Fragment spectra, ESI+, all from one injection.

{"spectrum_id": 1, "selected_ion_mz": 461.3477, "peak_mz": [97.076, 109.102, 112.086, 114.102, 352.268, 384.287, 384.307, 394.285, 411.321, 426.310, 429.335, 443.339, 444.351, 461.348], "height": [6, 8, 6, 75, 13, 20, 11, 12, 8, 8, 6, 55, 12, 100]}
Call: Best ion formula, uncertain: C26H45N4O3+. Confidence 0.86. Elutes at 8.5 min.
Peak assignments: 97.076 C5H9N2+ | 109.102 C8H13+ | 112.086 C5H10N3+ | 114.102 C5H12N3+ | 384.287 C23H36N4O+• | 394.285 C25H36N3O+ loss of CH9NO2 | 426.310 C26H40N3O2+ loss of H2O + NH3 | 443.339 C26H43N4O2+ loss of H2O | 461.348 C26H45N4O3+ (precursor)

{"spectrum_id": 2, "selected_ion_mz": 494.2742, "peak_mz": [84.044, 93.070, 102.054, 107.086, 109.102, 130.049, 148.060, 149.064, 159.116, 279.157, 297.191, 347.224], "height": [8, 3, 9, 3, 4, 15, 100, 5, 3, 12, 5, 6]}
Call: Best ion formula, uncertain: C26H40NO8+. Confidence 0.70. Elutes at 8.9 min.
Peak assignments: 84.044 C4H6NO+ | 102.054 C4H8NO2+ | 148.060 C5H10NO4+ | 297.191 C13H29O7+

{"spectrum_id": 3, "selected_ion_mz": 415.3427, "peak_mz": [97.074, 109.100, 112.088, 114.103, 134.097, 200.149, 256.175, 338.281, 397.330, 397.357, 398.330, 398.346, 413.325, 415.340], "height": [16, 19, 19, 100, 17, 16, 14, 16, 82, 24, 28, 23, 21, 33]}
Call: Low-mass fragments fit 134.097 C9H12N+. Elutes at 8.5 min.

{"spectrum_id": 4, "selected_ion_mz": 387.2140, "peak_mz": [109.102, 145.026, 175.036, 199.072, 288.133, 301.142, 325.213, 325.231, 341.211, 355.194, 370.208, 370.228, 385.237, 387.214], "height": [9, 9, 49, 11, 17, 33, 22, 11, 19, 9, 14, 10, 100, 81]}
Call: Best ion formula, uncertain: C21H32NaO5+. Elutes at 9.3 min.

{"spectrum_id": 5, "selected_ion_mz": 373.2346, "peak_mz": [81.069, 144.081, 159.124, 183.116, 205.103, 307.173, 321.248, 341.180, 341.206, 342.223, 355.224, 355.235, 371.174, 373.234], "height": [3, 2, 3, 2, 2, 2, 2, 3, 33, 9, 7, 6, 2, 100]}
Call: Best ion formula, uncertain: C21H34NaO4+. Elutes at 9.2 min.

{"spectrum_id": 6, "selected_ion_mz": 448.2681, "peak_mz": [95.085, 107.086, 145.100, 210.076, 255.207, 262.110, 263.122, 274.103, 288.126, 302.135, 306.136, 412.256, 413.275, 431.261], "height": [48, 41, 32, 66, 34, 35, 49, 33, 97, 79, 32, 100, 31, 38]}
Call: Best ion formula, uncertain: C25H38NO6+. This scan alone may not settle the call. Much of the strong signal is not assigned to this ion. Elutes at 8.4 min.

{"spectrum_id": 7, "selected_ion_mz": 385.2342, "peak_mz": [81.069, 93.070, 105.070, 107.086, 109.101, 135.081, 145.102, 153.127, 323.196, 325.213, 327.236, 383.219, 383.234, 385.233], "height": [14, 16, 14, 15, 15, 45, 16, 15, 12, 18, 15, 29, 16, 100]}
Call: Likely formula C22H34O4 ([M+Na]+, ion C22H34NaO4+). Confidence 0.82. Elutes at 9.7 min.
Peak assignments: 81.069 C6H9+ | 93.070 C7H9+ | 105.070 C8H9+ | 107.086 C8H11+ | 109.101 C8H13+ | 135.081 C9H11O+ | 145.102 C11H13+ | 153.127 C10H17O+ | 325.213 C20H30NaO2+ loss of C2H4O2 | 385.233 C22H34NaO4+ (precursor)

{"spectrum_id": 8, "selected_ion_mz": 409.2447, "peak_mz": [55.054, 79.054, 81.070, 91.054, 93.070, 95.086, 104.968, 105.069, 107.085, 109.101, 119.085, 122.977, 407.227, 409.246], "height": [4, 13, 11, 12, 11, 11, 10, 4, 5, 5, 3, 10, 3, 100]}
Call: Low-mass fragments fit 119.085 C9H11+, 109.101 C8H13+, 107.085 C8H11+, 95.086 C7H11+, 93.070 C7H9+, 91.054 C7H7+, 81.070 C6H9+, 79.054 C6H7+, 55.054 C4H7+. Often a marker: 91.054 (benzyl or tropylium); isomers are possible. Ranked ion formulas (unconfirmed): C19H37O9+, score 0.08. Elutes at 9.6 min.

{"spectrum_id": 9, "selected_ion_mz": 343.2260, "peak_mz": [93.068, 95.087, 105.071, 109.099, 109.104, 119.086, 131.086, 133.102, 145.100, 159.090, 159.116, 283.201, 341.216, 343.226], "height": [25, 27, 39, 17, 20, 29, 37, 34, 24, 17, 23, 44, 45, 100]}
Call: Ion formula C22H31O3+; adduct and structure open. Elutes at 9.3 min.

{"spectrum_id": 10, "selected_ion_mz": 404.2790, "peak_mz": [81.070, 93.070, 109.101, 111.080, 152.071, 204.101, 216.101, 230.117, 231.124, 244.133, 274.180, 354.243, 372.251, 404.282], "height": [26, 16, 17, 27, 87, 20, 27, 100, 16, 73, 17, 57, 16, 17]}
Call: Likely formula C24H37NO4 ([M+H]+, ion C24H38NO4+). Confidence 0.84. Elutes at 9.7 min.
Peak assignments: 81.070 C6H9+ | 93.070 C7H9+ | 109.101 C8H13+ | 111.080 C7H11O+ | 152.071 C8H10NO2+ | 204.101 C12H14NO2+ | 216.101 C13H14NO2+ | 230.117 C14H16NO2+ | 244.133 C15H18NO2+ | 274.180 C17H24NO2+ | 354.243 C23H32NO2+ loss of CH6O2 | 372.251 C23H34NO3+ loss of CH4O | 404.282 C24H38NO4+ (precursor)

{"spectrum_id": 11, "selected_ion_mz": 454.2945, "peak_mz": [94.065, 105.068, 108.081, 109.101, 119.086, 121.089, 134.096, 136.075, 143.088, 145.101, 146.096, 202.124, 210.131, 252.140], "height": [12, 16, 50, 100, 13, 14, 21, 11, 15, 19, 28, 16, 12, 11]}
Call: Low-mass fragments fit 146.096 C10H12N+, 145.101 C11H13+, 134.096 C9H12N+, 119.086 C9H11+, 109.101 C8H13+, 108.081 C7H10N+, 94.065 C6H8N+. Elutes at 9.1 min.

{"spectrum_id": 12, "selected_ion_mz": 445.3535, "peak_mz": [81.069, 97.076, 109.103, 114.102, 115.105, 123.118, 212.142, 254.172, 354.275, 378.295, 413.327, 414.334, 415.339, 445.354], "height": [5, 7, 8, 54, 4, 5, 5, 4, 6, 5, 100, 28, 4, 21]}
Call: Mass differences fit CH4O to 413.327. Low-mass fragments fit 114.102 C5H12N3+, 97.076 C5H9N2+. Ranked ion formulas (unconfirmed): C26H45N4O2+, score 0.13. Elutes at 8.3 min.

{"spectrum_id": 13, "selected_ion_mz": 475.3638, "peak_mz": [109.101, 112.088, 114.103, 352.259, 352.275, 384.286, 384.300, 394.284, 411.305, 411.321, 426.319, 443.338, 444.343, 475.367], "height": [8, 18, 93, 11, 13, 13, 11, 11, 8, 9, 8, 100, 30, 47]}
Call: Mass differences fit CH4O to 443.338, C3H9NO2 to 384.300. Low-mass fragments fit 109.101 C8H13+. Ranked ion formulas (unconfirmed): C27H47N4O3+, score 0.09. Elutes at 8.5 min.

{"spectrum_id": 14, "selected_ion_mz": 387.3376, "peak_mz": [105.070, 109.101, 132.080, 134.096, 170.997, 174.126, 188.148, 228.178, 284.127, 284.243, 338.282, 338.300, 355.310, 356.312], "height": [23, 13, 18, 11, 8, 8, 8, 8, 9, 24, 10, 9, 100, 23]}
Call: Low-mass fragments fit 134.096 C9H12N+, 132.080 C9H10N+, 109.101 C8H13+, 105.070 C8H9+. Ranked ion formulas (unconfirmed): C25H43N2O+, score 0.20. Elutes at 8.7 min.

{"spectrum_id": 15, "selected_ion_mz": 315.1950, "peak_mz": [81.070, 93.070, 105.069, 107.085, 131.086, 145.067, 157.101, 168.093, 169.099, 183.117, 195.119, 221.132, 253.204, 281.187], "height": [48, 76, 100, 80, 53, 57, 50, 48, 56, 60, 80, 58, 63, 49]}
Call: Ion formula C20H27O3+; adduct and structure open. Elutes at 8.5 min.

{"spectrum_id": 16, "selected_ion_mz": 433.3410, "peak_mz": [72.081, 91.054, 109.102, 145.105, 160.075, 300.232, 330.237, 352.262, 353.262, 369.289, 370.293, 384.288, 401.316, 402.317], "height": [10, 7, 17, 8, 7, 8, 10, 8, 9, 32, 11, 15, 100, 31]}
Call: Mass differences fit CH4O to 401.316. Low-mass fragments fit 109.102 C8H13+, 91.054 C7H7+, 72.081 C4H10N+. Elutes at 8.4 min.

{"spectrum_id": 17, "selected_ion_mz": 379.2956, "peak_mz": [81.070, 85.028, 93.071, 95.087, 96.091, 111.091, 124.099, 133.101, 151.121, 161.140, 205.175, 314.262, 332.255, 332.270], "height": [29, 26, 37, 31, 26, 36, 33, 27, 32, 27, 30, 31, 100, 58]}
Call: Low-mass fragments fit 161.140 C6H17N4O+, 133.101 C10H13+, 85.028 C4H5O2+, 81.070 C6H9+. Elutes at 8.2 min.

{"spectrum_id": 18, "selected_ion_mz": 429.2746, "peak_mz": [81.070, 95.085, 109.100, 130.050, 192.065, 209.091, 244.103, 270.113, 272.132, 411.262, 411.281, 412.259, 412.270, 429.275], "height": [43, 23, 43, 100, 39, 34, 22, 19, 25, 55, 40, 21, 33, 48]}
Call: Best ion formula, uncertain: C25H37N2O4+. Confidence 0.59. Elutes at 8.8 min.
Peak assignments: 81.070 C6H9+ | 95.085 C7H11+ | 109.100 C8H13+ | 130.050 C5H8NO3+ | 192.065 C10H10NO3+ | 209.091 C10H13N2O3+ | 270.113 C16H16NO3+ | 411.262 C25H35N2O3+ loss of H2O | 412.270 C25H36N2O3+• | 429.275 C25H37N2O4+ (precursor)

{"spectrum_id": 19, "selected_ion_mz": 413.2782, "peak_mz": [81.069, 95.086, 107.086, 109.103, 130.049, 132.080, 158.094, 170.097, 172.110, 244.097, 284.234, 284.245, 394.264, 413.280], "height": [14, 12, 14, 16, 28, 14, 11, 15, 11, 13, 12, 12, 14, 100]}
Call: Low-mass fragments fit 170.097 C12H12N+, 132.080 C9H10N+, 130.049 C5H8NO3+, 107.086 C8H11+, 95.086 C7H11+, 81.069 C6H9+. Elutes at 8.9 min.

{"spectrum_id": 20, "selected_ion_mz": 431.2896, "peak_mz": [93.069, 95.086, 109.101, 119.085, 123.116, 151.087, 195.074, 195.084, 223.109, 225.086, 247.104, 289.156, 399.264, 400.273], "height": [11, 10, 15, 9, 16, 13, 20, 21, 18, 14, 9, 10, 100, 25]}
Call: Likely formula C25H38N2O4 ([M+H]+, ion C25H39N2O4+). Confidence 0.73. Elutes at 9.5 min.
Peak assignments: 93.069 C7H9+ | 95.086 C7H11+ | 109.101 C8H13+ | 119.085 C9H11+ | 123.116 C9H15+ | 151.087 C8H11N2O+ | 223.109 C11H15N2O3+ | 225.086 C10H13N2O4+ | 289.156 C16H21N2O3+ | 399.264 C24H35N2O3+ loss of CH4O | 400.273 C24H36N2O3+•

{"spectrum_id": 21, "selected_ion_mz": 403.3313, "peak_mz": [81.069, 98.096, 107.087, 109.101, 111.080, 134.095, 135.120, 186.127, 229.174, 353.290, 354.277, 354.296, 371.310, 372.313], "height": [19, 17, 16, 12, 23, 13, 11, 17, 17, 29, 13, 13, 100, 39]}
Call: Low-mass fragments fit 111.080 C7H11O+, 109.101 C8H13+, 98.096 C6H12N+. Elutes at 8.1 min.

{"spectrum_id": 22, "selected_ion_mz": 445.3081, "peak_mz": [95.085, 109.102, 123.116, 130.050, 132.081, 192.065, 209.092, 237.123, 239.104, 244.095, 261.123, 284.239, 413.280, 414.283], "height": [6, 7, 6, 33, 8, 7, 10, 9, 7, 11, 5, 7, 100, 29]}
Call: Low-mass fragments fit 132.081 C9H10N+, 130.050 C5H8NO3+, 123.116 C9H15+, 109.102 C8H13+, 95.085 C7H11+. Elutes at 9.5 min.

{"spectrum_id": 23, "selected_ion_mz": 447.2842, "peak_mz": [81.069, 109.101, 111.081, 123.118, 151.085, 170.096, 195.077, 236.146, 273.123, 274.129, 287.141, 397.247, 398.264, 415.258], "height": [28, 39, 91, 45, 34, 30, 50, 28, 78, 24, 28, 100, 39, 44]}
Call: Best ion formula, uncertain: C25H39N2O5+. Confidence 0.82. Elutes at 8.8 min.
Peak assignments: 81.069 C6H9+ | 109.101 C8H13+ | 111.081 C7H11O+ | 123.118 C9H15+ | 170.096 C12H12N+ | 195.077 C9H11N2O3+ | 273.123 C15H17N2O3+ | 397.247 C24H33N2O3+ loss of CH6O2 | 415.258 C24H35N2O4+ loss of CH4O

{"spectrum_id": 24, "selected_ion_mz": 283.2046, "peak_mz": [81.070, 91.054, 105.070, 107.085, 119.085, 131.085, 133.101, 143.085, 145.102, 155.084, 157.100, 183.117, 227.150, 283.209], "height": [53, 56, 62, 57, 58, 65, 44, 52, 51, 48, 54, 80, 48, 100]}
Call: Ranked ion formulas (unconfirmed): C20H27O+, score 0.89. If C20H27O+: peaks explained: 183.117 C14H15+, 145.102 C11H13+, 143.085 C11H11+, 133.101 C10H13+, 131.085 C10H11+, 119.085 C9H11+, 107.085 C8H11+, 105.070 C8H9+, 91.054 C7H7+, 81.070 C6H9+. Elutes at 9.4 min.

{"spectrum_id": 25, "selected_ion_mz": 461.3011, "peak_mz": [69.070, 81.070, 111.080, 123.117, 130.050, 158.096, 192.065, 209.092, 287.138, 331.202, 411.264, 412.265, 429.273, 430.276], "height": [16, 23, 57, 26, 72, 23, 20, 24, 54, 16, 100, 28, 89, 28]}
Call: Ranked ion formulas (unconfirmed): C26H41N2O5+, score 0.65. The first would be C26H40N2O5 as [M+H]+. If C26H41N2O5+: fragment formulas: 429.273 C25H37N2O4+, 411.264 C25H35N2O3+, 331.202 C19H27N2O3+, 287.138 C16H19N2O3+, 209.092 C10H13N2O3+, 192.065 C10H10NO3+, 158.096 C11H12N+, 130.050 C5H8NO3+, 123.117 C9H15+, 111.080 C7H11O+, 81.070 C6H9+, 69.070 C5H9+. Elutes at 8.8 min.

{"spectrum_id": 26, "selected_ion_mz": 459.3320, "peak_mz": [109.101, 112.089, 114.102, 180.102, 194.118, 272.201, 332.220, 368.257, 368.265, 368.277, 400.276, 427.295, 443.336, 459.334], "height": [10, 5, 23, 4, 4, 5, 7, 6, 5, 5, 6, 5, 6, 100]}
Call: Best ion formula, uncertain: C26H43N4O3+. This scan alone may not settle the call. Confidence 0.81. Elutes at 8.2 min.
Peak assignments: 109.101 C8H13+ | 114.102 C5H12N3+ | 180.102 C10H14NO2+ | 194.118 C11H16NO2+ | 272.201 C18H26NO+ | 368.257 C24H34NO2+ loss of C2H9N3O | 368.277 C19H36N4O3+• | 459.334 C26H43N4O3+ (precursor)

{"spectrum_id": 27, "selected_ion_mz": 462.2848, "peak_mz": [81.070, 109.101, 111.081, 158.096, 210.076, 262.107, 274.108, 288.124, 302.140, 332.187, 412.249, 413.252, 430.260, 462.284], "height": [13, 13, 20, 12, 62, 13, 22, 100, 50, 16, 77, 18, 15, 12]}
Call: Likely formula C26H39NO6 ([M+H]+, ion C26H40NO6+). Confidence 0.78. Elutes at 9.0 min.
Peak assignments: 81.070 C6H9+ | 109.101 C8H13+ | 111.081 C7H11O+ | 158.096 C11H12N+ | 210.076 C10H12NO4+ | 262.107 C14H16NO4+ | 274.108 C15H16NO4+ | 288.124 C16H18NO4+ | 302.140 C17H20NO4+ | 332.187 C19H26NO4+ | 412.249 C25H34NO4+ loss of CH6O2 | 430.260 C25H36NO5+ loss of CH4O | 462.284 C26H40NO6+ (precursor)

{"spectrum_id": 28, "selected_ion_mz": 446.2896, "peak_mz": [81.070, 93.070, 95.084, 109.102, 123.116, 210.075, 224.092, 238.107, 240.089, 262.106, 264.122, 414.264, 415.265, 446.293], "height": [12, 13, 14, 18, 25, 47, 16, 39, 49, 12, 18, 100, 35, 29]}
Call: Best ion formula, uncertain: C26H40NO5+. Confidence 0.63. Elutes at 9.8 min.
Peak assignments: 81.070 C6H9+ | 93.070 C7H9+ | 109.102 C8H13+ | 123.116 C9H15+ | 210.075 C10H12NO4+ | 224.092 C11H14NO4+ | 238.107 C12H16NO4+ | 264.122 C14H18NO4+ | 414.264 C25H36NO4+ loss of CH4O | 446.293 C26H40NO5+ (precursor)

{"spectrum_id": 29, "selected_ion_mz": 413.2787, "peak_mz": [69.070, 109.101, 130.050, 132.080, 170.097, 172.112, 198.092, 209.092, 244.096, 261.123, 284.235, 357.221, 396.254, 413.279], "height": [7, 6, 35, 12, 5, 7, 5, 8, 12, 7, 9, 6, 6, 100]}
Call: Best ion formula, uncertain: C25H37N2O3+. This ion alone may not settle the call. Confidence 0.73. Elutes at 9.5 min.
Peak assignments: 69.070 C5H9+ | 109.101 C8H13+ | 130.050 C5H8NO3+ | 132.080 C9H10N+ | 170.097 C12H12N+ | 172.112 C12H14N+ | 198.092 C13H12NO+ | 209.092 C10H13N2O3+ | 244.096 C14H14NO3+ | 261.123 C14H17N2O3+ | 396.254 C25H34NO3+ loss of NH3 | 413.279 C25H37N2O3+ (precursor)

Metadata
Source: Dictyotales
Acquired on: UHPLC-ESI-MS qTof
Preparation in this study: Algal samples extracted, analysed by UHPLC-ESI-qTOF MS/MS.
Project: Dictyotales metabolomes and phylogeny project
MassIVE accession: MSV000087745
